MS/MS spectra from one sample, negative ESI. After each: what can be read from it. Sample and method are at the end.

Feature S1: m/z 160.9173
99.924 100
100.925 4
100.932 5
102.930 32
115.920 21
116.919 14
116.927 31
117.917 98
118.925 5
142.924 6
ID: Reads as inorganic or metal-containing ion. The spectrum may be mixed. Observed at 19.1 min. Collision energy 21.5.

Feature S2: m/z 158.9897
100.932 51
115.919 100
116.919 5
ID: Reads as inorganic or metal-containing ion. The spectrum may be mixed. Observed at 19.0 min. Collision energy 21.5.

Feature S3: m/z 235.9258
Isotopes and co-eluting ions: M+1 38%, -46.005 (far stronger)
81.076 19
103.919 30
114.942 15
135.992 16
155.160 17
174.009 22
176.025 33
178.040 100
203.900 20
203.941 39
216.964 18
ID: Reads as inorganic or metal-containing ion. A better scan would help confirm this. Observed at 19.0 min. Collision energy 21.5.

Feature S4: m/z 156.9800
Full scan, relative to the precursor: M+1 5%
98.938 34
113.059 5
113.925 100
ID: Reads as inorganic or metal-containing ion. Observed at 19.0 min. Collision energy 21.5.

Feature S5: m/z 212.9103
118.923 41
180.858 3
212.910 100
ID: Reads as inorganic or metal-containing ion. Observed at 19.0 min. Collision energy 21.5.

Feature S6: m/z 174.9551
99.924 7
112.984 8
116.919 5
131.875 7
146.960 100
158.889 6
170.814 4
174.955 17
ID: Reads as inorganic or metal-containing ion. A better scan would help confirm this. Observed at 19.0 min. Collision energy 21.5.

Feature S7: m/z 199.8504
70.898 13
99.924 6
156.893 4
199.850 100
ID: Reads as inorganic or metal-containing ion. Observed at 19.0 min. Collision energy 21.5.

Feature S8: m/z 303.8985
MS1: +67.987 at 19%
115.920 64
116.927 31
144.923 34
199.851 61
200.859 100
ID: Reads as inorganic or metal-containing ion. Observed at 19.1 min. Collision energy 21.5.

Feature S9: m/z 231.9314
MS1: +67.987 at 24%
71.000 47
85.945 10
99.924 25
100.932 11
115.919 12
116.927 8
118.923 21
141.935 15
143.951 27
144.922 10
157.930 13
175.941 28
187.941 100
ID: Reads as inorganic or metal-containing ion. Observed at 19.0 min. Collision energy 21.5.

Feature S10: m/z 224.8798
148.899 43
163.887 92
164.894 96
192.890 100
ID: Reads as inorganic or metal-containing ion. Observed at 19.0 min. Collision energy 21.5.

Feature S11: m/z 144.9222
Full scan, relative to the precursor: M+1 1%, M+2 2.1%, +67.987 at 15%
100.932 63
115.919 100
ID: Reads as inorganic or metal-containing ion. Observed at 19.1 min. Collision energy 21.5.

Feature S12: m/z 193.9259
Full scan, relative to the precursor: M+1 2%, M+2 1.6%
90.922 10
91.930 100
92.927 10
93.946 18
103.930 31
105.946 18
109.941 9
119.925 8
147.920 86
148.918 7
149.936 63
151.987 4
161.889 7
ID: Reads as inorganic or metal-containing ion. Observed at 19.0 min. Collision energy 21.5.

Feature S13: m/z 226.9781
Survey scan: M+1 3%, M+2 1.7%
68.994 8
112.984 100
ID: Reads as inorganic or metal-containing ion. A better scan would help confirm this. Observed at 19.1 min. Collision energy 21.5.

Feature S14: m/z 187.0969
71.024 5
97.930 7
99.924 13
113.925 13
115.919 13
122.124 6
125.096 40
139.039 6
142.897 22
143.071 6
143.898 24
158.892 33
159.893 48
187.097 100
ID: Reads as inorganic or metal-containing ion. A better scan would help confirm this. Observed at 19.1 min. Collision energy 21.5.

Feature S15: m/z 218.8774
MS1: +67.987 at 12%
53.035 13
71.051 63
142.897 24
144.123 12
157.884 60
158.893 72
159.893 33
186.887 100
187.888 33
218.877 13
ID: Reads as inorganic or metal-containing ion. Observed at 19.0 min. Collision energy 21.5.

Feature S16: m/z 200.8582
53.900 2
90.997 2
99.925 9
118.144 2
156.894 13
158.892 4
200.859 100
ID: Reads as inorganic or metal-containing ion. Observed at 19.1 min. Collision energy 21.5.

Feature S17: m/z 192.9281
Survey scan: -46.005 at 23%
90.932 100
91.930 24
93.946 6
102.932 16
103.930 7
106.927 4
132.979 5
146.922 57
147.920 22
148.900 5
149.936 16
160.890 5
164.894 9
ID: Reads as inorganic or metal-containing ion. Observed at 19.0 min. Collision energy 21.5.

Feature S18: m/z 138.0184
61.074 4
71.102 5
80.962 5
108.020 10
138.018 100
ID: Reads as inorganic or metal-containing ion. A better scan would help confirm this. Observed at 19.1 min. Collision energy 21.5.

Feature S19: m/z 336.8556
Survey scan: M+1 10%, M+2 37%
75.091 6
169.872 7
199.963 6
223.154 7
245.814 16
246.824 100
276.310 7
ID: Reads as inorganic or metal-containing ion. Observed at 18.9 min. Collision energy 21.5.

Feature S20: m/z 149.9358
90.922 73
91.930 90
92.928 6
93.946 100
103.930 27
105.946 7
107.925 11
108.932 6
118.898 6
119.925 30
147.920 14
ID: Reads as inorganic or metal-containing ion. Observed at 18.9 min. Collision energy 21.5.

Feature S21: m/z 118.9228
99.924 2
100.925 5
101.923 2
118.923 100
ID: Reads as inorganic or metal-containing ion. Observed at 18.9 min. Collision energy 21.5.

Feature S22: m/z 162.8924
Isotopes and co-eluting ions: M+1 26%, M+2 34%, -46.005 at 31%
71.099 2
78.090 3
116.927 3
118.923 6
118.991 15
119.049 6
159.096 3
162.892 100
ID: Reads as inorganic or metal-containing ion. A better scan would help confirm this. Observed at 19.0 min. Collision energy 21.5.

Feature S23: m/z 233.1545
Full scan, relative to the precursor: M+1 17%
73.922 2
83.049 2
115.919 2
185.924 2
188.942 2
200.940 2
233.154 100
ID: Best ion formula, uncertain: C15H21O2-. Possibly formed in the source. Observed at 19.1 min. Collision energy 21.5.

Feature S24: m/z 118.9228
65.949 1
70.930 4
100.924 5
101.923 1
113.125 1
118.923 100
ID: Reads as inorganic or metal-containing ion. A better scan would help confirm this. Observed at 19.1 min. Collision energy 21.5.

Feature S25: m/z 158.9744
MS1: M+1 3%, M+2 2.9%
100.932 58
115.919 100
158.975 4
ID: Reads as inorganic or metal-containing ion. Observed at 19.0 min. Collision energy 21.5.

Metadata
Organism: Solanum lycopersicum
Instrument: Thermo Q Exactive Plus Orbitrap
Preparation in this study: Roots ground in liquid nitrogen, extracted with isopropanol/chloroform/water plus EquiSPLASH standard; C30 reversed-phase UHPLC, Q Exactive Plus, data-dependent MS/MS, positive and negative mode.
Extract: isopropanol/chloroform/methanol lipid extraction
Material: roots
Method: C30 reversed phase, negative mode
Strain: Moneymaker
Treatment: control (no waterlogging)
Dataset: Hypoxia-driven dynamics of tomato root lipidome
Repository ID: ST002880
